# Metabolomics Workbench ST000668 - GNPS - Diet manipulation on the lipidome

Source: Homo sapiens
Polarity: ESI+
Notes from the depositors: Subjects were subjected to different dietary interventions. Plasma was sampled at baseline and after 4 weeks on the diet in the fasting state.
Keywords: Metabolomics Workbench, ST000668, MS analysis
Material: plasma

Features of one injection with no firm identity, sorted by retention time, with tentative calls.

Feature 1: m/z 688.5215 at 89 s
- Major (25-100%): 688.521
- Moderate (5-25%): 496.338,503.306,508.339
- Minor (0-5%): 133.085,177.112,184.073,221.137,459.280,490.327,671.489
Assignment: Ion formula probably C34H74NO12+. Confidence 0.64.
Possible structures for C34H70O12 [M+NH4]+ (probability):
CCCCCCCCCCCCOCCOCCOCCOCCOCCOCCOCCOCCOCCOCCOCCO, p=0.31
CCCCCCCCCCC(C)OCCOCCOCCOCCOCCOCCOCCOCCOCCOCCOCCO (in silico), p=0.03
not listed, p=0.66
Assigned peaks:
133.085: C6H13O3+
177.112: C8H17O4+
221.137: C10H21O5+
459.280: C20H43O11+
503.306: C22H47O12+
671.489: C34H71O12+ (NH3 lost)
688.521: precursor

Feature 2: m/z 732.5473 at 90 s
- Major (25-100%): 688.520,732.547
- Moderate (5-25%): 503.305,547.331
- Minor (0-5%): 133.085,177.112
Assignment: Ion formula probably C36H78NO13+. A better scan would help confirm this.

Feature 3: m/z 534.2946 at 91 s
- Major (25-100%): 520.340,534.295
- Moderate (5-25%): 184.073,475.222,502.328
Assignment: Ion formula probably C24H50KNO7P+. Some main peaks are unassigned, so the spectrum may be mixed.

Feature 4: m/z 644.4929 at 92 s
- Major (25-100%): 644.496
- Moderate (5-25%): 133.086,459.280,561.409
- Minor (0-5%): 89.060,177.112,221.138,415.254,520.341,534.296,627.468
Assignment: C32H70NO11+; most likely C32H66O11 as [M+NH4]+. No structure assigned. Likely class: Organooxygen compounds. Confidence 0.89.
Possible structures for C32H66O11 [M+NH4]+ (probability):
CCCCCCCCCCCCOCCOCCOCCOCCOCCOCCOCCOCCOCCOCCO, p=0.35
CCCCCCCCCCC(C)OCCOCCOCCOCCOCCOCCOCCOCCOCCOCCO (in silico), p=0.03
not listed, p=0.62
Assigned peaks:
89.060: C4H9O2+
133.086: C6H13O3+
177.112: C8H17O4+
221.138: C10H21O5+
415.254: C18H39O10+
459.280: C20H43O11+
627.468: C32H67O11+ (NH3 lost)
644.496: precursor

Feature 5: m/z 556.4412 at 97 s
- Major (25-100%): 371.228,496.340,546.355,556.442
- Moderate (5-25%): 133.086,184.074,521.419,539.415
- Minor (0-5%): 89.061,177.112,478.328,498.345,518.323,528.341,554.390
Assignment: Ion formula C28H62NO9+; adduct and structure open.

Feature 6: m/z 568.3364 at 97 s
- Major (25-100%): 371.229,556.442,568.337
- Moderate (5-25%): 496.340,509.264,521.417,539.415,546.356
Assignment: Ion formula probably C28H52NNaO7P+.

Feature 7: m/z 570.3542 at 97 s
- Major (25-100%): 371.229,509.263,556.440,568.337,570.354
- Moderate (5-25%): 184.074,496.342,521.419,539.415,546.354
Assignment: Ion formula C30H53NO7P+; adduct and structure open. A better scan would help confirm this.

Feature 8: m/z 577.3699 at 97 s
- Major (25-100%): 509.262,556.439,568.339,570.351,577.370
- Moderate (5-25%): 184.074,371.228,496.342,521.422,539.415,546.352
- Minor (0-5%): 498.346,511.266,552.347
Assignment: Ion formula probably C28H58KO9+. This ion alone may not settle the call. Some main peaks are unassigned, so the spectrum may be mixed.

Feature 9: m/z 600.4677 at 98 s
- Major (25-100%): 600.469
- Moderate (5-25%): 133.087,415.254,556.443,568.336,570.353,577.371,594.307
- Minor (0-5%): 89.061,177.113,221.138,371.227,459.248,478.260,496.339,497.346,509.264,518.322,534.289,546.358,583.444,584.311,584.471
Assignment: [M+NH4]+ of C30H62O10; a weak lead is Polidocanol, CCCCCCCCCCCCOCCOCCOCCOCCOCCOCCOCCOCCOCCO or something close to it.

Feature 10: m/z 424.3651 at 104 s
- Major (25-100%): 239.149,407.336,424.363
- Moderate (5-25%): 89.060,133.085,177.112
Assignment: [M+NH4]+ of C22H46O6; probably Laureth-5, CCCCCCCCCCCCOCCOCCOCCOCCOCCO or a near isomer. Likely class: Organooxygen compounds. Confidence 0.78.
Possible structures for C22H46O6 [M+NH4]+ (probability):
Laureth-5, CCCCCCCCCCCCOCCOCCOCCOCCOCCO, p=0.78
CCCCCCCCCCC(C)OCCOCCOCCOCCOCCO, p=0.04
not listed, p=0.18
Assigned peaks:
239.149: C10H23O6+
407.336: C22H47O6+ (NH3 lost)
424.363: precursor

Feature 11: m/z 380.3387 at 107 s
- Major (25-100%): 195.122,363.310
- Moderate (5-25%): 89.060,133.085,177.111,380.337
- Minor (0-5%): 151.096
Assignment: [M+NH4]+ of C20H42O5; probably 3,6,9,12-Tetraoxatetracosan-1-ol, CCCCCCCCCCCCOCCOCCOCCOCCO or a near isomer. Likely class: Organooxygen compounds. Confidence 0.79.
Possible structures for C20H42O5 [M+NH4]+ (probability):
3,6,9,12-Tetraoxatetracosan-1-ol, CCCCCCCCCCCCOCCOCCOCCOCCO, p=0.79
2-[2-[2-[2-(3-methylundecoxy)ethoxy]ethoxy]ethoxy]ethanol, CCCCCCCCC(C)CCOCCOCCOCCOCCO, p=0.04
not listed, p=0.17
Assigned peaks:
151.096: C6H15O4+
195.122: C8H19O5+
363.310: C20H43O5+ (NH3 lost)
380.337: precursor

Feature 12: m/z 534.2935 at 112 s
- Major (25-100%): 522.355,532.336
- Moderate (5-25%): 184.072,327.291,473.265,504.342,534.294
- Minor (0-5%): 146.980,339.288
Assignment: Ion formula probably C24H50KNO7P+. Some main peaks are unassigned, so the spectrum may be mixed.

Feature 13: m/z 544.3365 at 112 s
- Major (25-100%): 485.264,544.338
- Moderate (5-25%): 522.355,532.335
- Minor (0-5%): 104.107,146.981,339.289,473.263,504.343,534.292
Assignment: C26H52NNaO7P+; most likely C26H52NO7P as [M+Na]+. No structure assigned. Confidence 0.96.
Assigned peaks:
104.107: C5H14NO+
146.981: C2H5NaO4P+
473.263: C22H43NaO7P+ (C4H9N lost)
485.264: C23H43NaO7P+ (C3H9N lost)
544.338: precursor

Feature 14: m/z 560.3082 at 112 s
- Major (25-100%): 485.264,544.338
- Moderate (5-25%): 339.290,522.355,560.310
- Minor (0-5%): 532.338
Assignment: Ion formula probably C26H52KNO7P+. This ion alone may not settle the call. Some main peaks are unassigned, so the spectrum may be mixed.

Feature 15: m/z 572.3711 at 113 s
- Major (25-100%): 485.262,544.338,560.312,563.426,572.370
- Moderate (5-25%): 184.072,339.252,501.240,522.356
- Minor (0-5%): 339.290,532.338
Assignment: C30H55NO7P+; most likely C30H54NO7P as [M+H]+. No structure assigned. Likely class: Glycerophospholipids. A better scan would help confirm this. Confidence 0.76.
Assigned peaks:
184.072: C5H15NO4P+
339.252: C20H35O4+
339.290: C21H39O3+
485.262: C25H42O7P+ (C5H13N lost)
522.356: C26H53NO7P+ (C4H2 lost)
532.338: C27H51NO7P+ (C3H4 lost)
544.338: C28H51NO7P+ (C2H4 lost)
572.370: precursor

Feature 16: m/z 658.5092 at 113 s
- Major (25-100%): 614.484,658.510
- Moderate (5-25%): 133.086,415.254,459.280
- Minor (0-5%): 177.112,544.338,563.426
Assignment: Ion formula probably C33H72NO11+. A better scan would help confirm this.

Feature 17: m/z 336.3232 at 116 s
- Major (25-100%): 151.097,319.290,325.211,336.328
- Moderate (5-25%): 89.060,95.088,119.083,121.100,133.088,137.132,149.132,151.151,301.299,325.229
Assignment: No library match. No confident formula. Low-mass fragments fit 149.132 C11H17+, 89.060 C4H9O2+.

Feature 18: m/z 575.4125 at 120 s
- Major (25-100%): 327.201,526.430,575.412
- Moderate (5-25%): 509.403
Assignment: Ion formula probably C29H60NaO9+. This ion alone may not settle the call. Some main peaks are unassigned, so the spectrum may be mixed.

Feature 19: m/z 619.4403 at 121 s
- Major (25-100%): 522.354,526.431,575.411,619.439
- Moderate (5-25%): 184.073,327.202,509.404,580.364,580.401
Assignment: C31H64NaO10+; most likely C31H64O10 as [M+Na]+. No structure assigned. This ion alone may not settle the call. Confidence 0.73.
Assigned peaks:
327.202: C14H31O8+
509.404: C27H57O8+
619.439: precursor
